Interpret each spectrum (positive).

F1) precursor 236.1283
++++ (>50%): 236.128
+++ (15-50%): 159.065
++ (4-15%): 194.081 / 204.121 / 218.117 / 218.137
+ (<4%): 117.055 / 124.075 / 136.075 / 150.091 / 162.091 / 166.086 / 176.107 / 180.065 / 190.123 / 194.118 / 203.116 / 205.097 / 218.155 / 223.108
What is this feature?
Best ion formula, uncertain: C13H18NO3+. Retention 3.6 min.

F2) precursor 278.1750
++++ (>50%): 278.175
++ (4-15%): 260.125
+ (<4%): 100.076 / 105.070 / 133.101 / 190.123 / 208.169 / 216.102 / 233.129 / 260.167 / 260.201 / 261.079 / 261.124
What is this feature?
Ion formula C16H24NO3+; adduct and structure open. Retention 3.6 min.

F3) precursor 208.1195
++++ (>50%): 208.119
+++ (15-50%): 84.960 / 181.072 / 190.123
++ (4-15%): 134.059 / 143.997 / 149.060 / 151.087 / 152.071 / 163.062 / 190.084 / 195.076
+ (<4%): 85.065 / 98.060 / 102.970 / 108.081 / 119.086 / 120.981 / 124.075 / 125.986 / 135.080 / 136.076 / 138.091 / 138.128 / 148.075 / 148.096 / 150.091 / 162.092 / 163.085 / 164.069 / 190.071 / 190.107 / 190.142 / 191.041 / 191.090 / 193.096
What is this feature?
Best ion formula, uncertain: C9H14N5O+. The call may need more than this one scan. Retention 3.5 min.

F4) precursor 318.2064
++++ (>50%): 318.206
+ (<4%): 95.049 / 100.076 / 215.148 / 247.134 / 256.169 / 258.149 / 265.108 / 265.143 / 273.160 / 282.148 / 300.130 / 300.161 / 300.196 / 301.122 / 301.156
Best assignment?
Best ion formula, uncertain: C19H28NO3+. Retention 3.5 min.

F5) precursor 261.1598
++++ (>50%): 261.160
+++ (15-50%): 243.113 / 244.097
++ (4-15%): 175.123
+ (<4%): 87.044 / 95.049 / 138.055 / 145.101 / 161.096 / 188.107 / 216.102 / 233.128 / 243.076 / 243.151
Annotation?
C15H21N2O2+; most likely C15H20N2O2 as [M+H]+. No structure assigned. Retention 3.6 min.

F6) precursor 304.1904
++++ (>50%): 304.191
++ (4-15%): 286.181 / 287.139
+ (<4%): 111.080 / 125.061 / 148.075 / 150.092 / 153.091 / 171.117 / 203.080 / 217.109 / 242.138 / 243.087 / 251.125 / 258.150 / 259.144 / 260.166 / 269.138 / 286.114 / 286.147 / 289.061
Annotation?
Best ion formula, uncertain: C18H26NO3+. A better scan would help confirm this. Retention 3.6 min.

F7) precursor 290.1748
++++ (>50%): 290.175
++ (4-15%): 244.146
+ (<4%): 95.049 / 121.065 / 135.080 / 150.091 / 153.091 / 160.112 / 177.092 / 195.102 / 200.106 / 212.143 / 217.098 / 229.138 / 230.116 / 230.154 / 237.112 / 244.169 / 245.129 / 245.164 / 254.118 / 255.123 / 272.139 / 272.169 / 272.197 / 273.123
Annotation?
Best ion formula, uncertain: C17H24NO3+. Confidence 0.63. Retention 3.5 min.
Peaks:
- 95.049 C6H7O+ (C11H17NO2 lost)
- 121.065 C8H9O+ (C9H15NO2 lost)
- 135.080 C9H11O+ (C8H13NO2 lost)
- 150.091 C9H12NO+ (C8H12O2 lost)
- 153.091 C9H13O2+ (C8H11NO lost)
- 160.112 C11H14N+ (C6H10O3 lost)
- 177.092 C11H13O2+ (C6H11NO lost)
- 195.102 C11H15O3+ (C6H9N lost)
- 200.106 C13H14NO+ (C4H10O2 lost)
- 212.143 C15H18N+ (C2H6O3 lost)
- 230.154 C15H20NO+ (C2H4O2 lost)
- 244.146 C16H20O2+•
- 244.169 C16H22NO+ (CH2O2 lost)
- 290.175 C17H24NO3+ precursor

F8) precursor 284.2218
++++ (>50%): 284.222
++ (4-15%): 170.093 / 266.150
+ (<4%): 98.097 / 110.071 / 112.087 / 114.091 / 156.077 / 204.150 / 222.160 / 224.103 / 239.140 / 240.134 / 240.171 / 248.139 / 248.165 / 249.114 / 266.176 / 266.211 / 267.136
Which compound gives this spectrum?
Ion formula C16H30NO3+; adduct and structure open. A better scan would help confirm this. Retention 3.5 min.

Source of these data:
Source given for the study: environmental samples
Mass spectrometer: Q Exactive
Preparation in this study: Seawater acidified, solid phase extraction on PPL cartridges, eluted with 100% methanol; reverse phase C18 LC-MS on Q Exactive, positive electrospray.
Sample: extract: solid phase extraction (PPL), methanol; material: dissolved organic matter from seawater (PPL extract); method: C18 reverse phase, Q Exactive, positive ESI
Project: Lab ETNP 2017 and 2018
